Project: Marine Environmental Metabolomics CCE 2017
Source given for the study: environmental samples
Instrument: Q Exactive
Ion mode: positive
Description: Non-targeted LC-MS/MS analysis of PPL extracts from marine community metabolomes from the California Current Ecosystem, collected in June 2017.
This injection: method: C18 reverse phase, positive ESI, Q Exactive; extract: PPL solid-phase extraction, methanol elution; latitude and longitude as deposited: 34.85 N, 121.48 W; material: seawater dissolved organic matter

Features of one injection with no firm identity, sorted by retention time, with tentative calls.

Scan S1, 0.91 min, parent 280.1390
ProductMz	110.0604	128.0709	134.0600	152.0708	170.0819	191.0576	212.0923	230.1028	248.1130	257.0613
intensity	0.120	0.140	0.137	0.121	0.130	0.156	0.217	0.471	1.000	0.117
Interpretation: Low-mass fragments fit 128.0709 C6H10NO2+.

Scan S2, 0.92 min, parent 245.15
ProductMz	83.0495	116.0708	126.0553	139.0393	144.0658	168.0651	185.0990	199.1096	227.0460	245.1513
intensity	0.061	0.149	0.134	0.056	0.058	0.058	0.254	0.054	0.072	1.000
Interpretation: Low-mass fragments fit 144.0658 C6H10NO3+, 126.0553 C6H8NO2+, 116.0708 C5H10NO2+, 83.0495 C5H7O+.

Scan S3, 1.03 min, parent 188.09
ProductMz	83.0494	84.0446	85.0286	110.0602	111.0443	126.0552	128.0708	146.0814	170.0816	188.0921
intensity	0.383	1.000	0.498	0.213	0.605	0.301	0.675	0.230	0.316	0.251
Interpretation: Low-mass fragments fit 146.0814 C6H12NO3+, 128.0708 C6H10NO2+, 126.0552 C6H8NO2+, 111.0443 C6H7O2+, 110.0602 C6H8NO+, 85.0286 C4H5O2+, 84.0446 C4H6NO+. Often a marker: 84.0446 (glutamate or glutamine fragment); isomers are possible.

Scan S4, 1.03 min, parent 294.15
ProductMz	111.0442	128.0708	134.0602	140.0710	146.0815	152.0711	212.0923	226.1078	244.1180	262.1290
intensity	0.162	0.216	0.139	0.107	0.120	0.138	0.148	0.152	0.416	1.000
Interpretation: Low-mass fragments fit 146.0815 C6H12NO3+, 128.0708 C6H10NO2+, 111.0442 C6H7O2+.

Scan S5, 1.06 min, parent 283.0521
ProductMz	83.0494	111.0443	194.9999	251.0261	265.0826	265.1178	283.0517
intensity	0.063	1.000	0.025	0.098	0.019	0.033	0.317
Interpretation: Low-mass fragments fit 83.0494 C5H7O+.

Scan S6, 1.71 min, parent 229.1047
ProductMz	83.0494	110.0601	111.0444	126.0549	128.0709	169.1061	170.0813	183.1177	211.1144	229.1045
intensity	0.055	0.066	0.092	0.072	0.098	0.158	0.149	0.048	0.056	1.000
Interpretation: Low-mass fragments fit 170.0813 C8H12NO3+, 110.0601 C6H8NO+.

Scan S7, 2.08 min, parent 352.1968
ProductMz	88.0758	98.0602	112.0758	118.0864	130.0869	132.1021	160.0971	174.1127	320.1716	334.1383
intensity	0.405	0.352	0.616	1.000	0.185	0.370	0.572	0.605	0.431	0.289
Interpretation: Low-mass fragments fit 174.1127 C8H16NO3+, 160.0971 C7H14NO3+, 132.1021 C6H14NO2+, 130.0869 C6H12NO2+, 118.0864 C5H12NO2+, 112.0758 C6H10NO+, 98.0602 C5H8NO+, 88.0758 C4H10NO+.

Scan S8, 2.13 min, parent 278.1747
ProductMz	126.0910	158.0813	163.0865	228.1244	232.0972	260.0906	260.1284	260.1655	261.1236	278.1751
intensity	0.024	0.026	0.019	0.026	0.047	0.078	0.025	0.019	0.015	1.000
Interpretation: Low-mass fragments fit 158.0813 C7H12NO3+.

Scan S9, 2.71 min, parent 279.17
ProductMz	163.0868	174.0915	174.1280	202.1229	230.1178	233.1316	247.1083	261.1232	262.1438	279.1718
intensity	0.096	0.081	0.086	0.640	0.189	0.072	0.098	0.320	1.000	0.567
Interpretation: Low-mass fragments fit 174.1280 C12H16N+.

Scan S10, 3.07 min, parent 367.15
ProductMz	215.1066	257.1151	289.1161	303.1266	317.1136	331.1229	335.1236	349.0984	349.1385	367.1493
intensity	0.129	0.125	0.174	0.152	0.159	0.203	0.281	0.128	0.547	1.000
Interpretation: Unknown.

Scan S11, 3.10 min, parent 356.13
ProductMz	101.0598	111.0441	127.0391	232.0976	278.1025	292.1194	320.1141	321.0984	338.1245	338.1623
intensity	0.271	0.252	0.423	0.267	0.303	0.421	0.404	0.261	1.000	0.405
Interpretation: Low-mass fragments fit 127.0391 C6H7O3+, 111.0441 C6H7O2+, 101.0598 C5H9O2+.

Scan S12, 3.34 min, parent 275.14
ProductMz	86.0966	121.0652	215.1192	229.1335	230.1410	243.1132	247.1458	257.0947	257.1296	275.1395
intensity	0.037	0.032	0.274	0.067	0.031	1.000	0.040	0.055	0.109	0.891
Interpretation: No confident match or formula.

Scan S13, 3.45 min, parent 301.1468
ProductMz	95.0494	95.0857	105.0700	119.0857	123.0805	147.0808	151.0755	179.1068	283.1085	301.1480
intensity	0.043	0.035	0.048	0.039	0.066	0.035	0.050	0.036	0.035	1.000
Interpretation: The ion at 151.0755 would be the monomer if this is a proton-bound dimer. Low-mass fragments fit 123.0805 C8H11O+, 119.0857 C9H11+, 105.0700 C8H9+, 95.0857 C7H11+, 95.0494 C6H7O+.

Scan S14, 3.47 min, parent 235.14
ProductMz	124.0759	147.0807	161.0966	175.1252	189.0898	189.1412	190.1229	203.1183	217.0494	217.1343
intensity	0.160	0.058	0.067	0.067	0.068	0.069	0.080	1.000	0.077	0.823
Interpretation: Low-mass fragments fit 124.0759 C7H10NO+.

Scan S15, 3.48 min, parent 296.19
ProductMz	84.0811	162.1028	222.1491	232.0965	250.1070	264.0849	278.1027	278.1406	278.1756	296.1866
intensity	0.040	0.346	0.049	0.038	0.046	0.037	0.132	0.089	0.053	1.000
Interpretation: Low-mass fragments fit 162.1028 C9H12N3+, 84.0811 C5H10N+.

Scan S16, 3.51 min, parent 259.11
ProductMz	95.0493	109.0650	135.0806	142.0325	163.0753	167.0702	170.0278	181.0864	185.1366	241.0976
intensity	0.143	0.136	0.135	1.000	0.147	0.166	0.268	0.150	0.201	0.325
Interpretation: Low-mass fragments fit 135.0806 C9H11O+, 109.0650 C7H9O+, 95.0493 C6H7O+.

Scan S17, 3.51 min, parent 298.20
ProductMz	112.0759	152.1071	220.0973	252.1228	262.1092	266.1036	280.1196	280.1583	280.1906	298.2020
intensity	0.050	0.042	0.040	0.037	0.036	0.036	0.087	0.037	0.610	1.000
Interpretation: Low-mass fragments fit 152.1071 C9H14NO+, 112.0759 C6H10NO+.

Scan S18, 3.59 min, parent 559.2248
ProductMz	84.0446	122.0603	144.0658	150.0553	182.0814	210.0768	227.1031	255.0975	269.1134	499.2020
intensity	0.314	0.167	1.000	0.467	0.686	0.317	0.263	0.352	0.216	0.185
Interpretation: Low-mass fragments fit 144.0658 C6H10NO3+, 122.0603 C7H8NO+, 84.0446 C4H6NO+. Often a marker: 84.0446 (glutamate or glutamine fragment); isomers are possible.

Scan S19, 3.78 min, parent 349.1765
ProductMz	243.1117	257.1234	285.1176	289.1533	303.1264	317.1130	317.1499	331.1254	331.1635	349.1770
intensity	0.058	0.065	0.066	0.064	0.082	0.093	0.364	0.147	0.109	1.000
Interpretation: Unknown.

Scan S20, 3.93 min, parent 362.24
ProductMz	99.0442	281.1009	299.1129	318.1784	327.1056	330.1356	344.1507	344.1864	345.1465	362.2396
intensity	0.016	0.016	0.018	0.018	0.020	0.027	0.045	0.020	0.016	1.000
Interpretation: Low-mass fragments fit 99.0442 C5H7O2+.

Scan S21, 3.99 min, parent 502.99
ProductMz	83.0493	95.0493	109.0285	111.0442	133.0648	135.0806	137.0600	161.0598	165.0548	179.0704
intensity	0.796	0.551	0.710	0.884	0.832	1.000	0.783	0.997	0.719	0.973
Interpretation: Low-mass fragments fit 135.0806 C9H11O+, 111.0442 C6H7O2+, 109.0285 C6H5O2+, 95.0493 C6H7O+, 83.0493 C5H7O+.

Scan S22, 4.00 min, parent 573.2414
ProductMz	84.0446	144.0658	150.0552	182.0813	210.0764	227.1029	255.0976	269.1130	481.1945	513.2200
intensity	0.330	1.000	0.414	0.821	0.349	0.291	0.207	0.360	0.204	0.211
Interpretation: Low-mass fragments fit 144.0658 C6H10NO3+, 84.0446 C4H6NO+. Often a marker: 84.0446 (glutamate or glutamine fragment); isomers are possible.

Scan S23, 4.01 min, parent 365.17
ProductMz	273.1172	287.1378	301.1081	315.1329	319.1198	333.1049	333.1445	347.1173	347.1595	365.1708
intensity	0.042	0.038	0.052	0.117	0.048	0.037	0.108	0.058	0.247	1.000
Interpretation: No annotation.

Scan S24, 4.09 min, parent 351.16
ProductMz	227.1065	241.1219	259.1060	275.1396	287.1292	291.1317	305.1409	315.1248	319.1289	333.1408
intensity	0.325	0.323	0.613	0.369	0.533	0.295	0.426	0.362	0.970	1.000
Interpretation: No confident match or formula.

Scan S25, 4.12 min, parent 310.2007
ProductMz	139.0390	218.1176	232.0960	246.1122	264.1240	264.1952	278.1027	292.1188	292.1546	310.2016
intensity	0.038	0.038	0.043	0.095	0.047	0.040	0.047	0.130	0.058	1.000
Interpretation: Low-mass fragments fit 139.0390 C7H7O3+.

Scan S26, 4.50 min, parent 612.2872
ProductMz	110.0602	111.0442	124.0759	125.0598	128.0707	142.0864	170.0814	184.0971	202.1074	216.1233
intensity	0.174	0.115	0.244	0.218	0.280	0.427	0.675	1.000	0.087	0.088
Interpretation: Low-mass fragments fit 170.0814 C8H12NO3+, 142.0864 C7H12NO2+, 128.0707 C6H10NO2+, 125.0598 C7H9O2+, 124.0759 C7H10NO+, 111.0442 C6H7O2+, 110.0602 C6H8NO+.

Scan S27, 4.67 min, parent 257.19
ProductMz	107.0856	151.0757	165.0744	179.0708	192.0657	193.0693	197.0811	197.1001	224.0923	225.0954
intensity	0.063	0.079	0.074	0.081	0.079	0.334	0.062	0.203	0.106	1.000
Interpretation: Low-mass fragments fit 107.0856 C8H11+.

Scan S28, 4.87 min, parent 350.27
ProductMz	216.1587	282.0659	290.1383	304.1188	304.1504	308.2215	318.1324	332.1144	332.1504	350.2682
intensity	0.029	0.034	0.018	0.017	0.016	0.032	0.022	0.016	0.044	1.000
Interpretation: Not annotated.

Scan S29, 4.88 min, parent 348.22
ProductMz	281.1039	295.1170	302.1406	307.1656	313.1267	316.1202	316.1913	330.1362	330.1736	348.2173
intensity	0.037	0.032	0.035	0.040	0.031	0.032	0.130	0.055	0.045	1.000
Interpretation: No annotation.

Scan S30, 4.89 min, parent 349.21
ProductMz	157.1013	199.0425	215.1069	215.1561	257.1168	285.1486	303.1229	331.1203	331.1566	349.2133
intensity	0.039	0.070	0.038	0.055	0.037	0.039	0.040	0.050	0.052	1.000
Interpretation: Reads as calcium adduct ion (CaC13H33N4O4+).

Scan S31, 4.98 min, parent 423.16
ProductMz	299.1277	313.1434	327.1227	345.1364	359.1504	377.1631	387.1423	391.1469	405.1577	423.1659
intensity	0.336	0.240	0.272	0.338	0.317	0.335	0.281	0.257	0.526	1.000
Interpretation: Reads as metal adduct ion.

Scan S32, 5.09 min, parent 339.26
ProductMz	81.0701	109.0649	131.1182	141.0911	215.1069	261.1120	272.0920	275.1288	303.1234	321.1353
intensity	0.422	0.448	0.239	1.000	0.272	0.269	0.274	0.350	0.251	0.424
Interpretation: Low-mass fragments fit 131.1182 C6H15N2O+, 109.0649 C7H9O+, 81.0701 C6H9+.

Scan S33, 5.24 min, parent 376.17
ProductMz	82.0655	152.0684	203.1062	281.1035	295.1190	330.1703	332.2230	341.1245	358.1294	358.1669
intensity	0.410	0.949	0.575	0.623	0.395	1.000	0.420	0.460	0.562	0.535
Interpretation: Low-mass fragments fit 82.0655 C5H8N+.

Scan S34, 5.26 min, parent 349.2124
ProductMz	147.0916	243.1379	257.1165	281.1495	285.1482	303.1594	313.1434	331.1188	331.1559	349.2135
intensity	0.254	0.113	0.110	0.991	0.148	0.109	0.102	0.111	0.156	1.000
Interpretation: Low-mass fragments fit 147.0916 C9H11N2+.
